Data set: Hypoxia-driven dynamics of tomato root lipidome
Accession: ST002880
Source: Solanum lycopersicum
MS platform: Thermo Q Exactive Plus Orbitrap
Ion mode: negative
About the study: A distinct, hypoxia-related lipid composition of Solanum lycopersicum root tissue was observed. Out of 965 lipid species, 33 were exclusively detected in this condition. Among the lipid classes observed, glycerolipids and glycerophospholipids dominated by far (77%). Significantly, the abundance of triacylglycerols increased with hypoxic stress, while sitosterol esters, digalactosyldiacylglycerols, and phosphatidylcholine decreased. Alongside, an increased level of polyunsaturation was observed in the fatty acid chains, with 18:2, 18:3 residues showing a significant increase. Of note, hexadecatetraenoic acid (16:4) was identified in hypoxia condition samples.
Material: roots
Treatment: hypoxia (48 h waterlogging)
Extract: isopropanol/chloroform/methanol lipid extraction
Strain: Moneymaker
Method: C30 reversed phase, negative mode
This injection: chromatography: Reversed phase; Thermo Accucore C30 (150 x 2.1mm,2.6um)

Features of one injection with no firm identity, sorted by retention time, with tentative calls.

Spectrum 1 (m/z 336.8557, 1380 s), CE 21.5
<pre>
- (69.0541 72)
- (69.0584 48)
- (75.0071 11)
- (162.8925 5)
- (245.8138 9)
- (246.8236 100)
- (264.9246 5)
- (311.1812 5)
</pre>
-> Reads as inorganic or metal-containing ion. This scan alone may not settle the call.

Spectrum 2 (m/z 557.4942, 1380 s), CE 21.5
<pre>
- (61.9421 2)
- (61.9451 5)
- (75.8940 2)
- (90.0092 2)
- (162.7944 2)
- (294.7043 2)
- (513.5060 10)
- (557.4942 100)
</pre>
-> Ion C37H65O3-, likely [M-H]- of C37H66O3; structure open.

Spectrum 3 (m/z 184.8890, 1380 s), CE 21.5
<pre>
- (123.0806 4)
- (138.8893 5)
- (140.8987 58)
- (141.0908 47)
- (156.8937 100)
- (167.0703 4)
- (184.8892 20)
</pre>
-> Precursor loses CO to 156.8937, CO2 to 140.8987. No confident formula. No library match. The spectrum may be mixed.
